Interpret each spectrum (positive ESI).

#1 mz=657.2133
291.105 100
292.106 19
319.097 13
Tentative formulas, best first: C35H33N2O11+, score 0.13; C28H37N2O16+, score 0.11. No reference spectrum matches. Retention 255 s.

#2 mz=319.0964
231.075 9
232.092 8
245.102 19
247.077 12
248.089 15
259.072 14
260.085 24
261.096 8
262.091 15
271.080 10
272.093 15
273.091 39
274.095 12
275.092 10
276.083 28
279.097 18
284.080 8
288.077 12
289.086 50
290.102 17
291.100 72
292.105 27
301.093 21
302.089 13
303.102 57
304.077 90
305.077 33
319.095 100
Precursor loses CH2O to 289.086, CH2O2 to 273.091, C2H4O2 to 259.072. Ion formula probably C20H15O4+. This scan alone may not settle the call. Retention 266 s.

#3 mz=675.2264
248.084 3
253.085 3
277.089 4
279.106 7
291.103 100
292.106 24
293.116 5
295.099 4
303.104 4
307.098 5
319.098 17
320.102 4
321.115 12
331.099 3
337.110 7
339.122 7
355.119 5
Tentative formulas, best first: C28H39N2O17+, score 0.14. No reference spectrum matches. Retention 232 s.

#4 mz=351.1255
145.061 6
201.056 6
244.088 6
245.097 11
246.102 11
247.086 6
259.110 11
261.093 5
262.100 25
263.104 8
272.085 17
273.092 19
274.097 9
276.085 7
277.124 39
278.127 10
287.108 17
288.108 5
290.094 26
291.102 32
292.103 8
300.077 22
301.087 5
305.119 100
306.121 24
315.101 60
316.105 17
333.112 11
Precursor loses 2 H2O to 315.101, CH2O2 to 305.119, CH2O2 + H2O to 287.108, C2H2O3 to 277.124. Main product ions: 315.101 C21H15O3+, 305.119 C20H17O3+, 277.124 C19H17O2+. C21H19O5+; most likely C21H18O5 as [M+H]+. No structure assigned. Estimated probability 0.86. Retention 231 s.

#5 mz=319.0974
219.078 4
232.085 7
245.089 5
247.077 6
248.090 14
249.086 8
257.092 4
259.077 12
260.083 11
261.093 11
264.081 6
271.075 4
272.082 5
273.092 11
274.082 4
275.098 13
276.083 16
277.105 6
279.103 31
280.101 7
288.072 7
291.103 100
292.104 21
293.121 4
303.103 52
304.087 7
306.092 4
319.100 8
Precursor loses CH2O2 to 273.092. Ion formula probably C20H15O4+. Estimated probability 0.89. Retention 243 s.

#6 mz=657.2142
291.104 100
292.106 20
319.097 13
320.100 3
Tentative formulas, best first: C28H37N2O16+, score 0.08. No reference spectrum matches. Retention 264 s.

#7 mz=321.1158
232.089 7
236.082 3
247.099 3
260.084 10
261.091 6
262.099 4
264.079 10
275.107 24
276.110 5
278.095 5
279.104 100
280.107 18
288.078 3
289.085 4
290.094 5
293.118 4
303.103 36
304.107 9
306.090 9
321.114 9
Precursor loses H2O to 303.103, C2H2O to 279.104, CH2O2 to 275.107. Ion formula probably C20H17O4+. Estimated probability 0.77. Retention 233 s.

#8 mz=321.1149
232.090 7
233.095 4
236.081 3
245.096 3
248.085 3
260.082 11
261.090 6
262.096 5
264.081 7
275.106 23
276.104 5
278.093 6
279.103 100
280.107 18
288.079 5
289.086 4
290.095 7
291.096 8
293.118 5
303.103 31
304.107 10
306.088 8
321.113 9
Precursor loses H2O to 303.103, C2H2O to 279.103, CH2O2 to 275.106. Ion formula probably C20H17O4+. Estimated probability 0.77. Retention 236 s.

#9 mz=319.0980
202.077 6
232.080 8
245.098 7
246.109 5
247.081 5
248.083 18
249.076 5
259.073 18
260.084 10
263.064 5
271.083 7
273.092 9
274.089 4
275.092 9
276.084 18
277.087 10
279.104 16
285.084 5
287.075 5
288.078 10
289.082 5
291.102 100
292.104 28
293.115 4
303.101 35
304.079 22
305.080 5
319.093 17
Precursor loses C2H2O to 277.087, C2H4O2 to 259.073. Peaks explained: 305.080 C19H13O4+, 277.087 C18H13O3+, 273.092 C19H13O2+, 259.073 C18H11O2+, 245.098 C18H13O+. Ion formula probably C20H15O4+. Estimated probability 0.77. Retention 250 s.

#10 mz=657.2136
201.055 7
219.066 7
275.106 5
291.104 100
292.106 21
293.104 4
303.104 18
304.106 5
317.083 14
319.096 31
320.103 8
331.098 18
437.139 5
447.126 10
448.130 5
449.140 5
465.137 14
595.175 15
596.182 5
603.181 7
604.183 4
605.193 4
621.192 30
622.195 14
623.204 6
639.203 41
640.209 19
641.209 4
Precursor loses H2O to 639.203, 2 H2O to 621.192. Tentative formulas, best first: C40H33O9+, score 0.71; C35H33N2O11+, score 0.11; C28H37N2O16+, score 0.10. The first would be C40H32O9 as [M+H]+. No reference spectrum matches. Retention 243 s.

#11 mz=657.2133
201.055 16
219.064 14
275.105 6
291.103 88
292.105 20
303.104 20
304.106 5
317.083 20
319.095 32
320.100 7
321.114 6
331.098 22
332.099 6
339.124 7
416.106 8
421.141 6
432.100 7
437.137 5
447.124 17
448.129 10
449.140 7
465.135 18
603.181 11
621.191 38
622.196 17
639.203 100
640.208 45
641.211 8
Precursor loses H2O to 639.203, 2 H2O to 621.191, 3 H2O to 603.181. Tentative formulas, best first: C33H38O12P+, score 0.36; C28H37N2O16+, score 0.09. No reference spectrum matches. Retention 239 s.

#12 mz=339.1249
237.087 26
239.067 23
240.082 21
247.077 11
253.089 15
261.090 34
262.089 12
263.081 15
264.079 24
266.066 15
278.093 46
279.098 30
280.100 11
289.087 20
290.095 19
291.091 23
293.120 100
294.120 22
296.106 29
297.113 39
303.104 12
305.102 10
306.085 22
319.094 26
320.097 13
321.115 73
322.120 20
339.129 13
Precursor loses H2O to 321.115, 2 H2O to 303.104, C2H2O to 297.113, CH2O2 to 293.120. Ion formula C20H19O5+; adduct and structure open. This scan alone may not settle the call. Estimated probability 0.98. Retention 252 s.
Chance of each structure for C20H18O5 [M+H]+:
- Glyceollin I, CC1(C)C=Cc2c(ccc3c2OCC2(O)c4ccc(O)cc4OC32)O1 (11%)
- none of these (89%)

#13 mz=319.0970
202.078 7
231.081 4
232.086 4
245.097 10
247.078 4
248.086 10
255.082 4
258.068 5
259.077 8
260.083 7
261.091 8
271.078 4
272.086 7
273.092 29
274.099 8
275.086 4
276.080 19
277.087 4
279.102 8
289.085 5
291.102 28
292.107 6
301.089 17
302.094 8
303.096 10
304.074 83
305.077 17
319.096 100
Precursor loses CH2O2 to 273.092, C2H2O3 to 245.097. Assigned ions: 301.089 C20H13O3+, 289.085 C19H13O3+, 273.092 C19H13O2+, 261.091 C18H13O2+, 259.077 C18H11O2+, 245.097 C18H13O+. C20H15O4+; most likely C20H14O4 as [M+H]+. No structure assigned. Estimated probability 0.80. Retention 258 s.

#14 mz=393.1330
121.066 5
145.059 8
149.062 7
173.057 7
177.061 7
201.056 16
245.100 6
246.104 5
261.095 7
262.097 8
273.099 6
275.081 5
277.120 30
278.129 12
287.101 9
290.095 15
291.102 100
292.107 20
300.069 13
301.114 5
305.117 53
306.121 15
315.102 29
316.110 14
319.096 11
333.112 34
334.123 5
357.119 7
Precursor loses C2H4O2 to 333.112. Ion formula probably C23H21O6+. Estimated probability 0.77. Retention 232 s.

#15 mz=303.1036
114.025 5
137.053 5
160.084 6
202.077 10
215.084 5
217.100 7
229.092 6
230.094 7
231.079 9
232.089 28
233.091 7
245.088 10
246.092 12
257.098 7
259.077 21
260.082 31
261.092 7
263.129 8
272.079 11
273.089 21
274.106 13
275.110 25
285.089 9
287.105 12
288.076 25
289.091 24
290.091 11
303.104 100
Precursor loses H2O to 285.089, C2H2O to 261.092, CH2O2 to 257.098, C3H2O3 to 217.100. Ion formula probably C20H15O3+. Estimated probability 0.81. Retention 234 s.

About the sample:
Organism: Streptomyces sp. QL37
Mass spectrometer: microTOF LC
Preparation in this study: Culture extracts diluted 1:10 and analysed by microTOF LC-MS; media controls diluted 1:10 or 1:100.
Medium: minimal medium (MM)
Genotype: overexpression of SARP under ermE promoter
Study: Streptomyces species QL37 standards
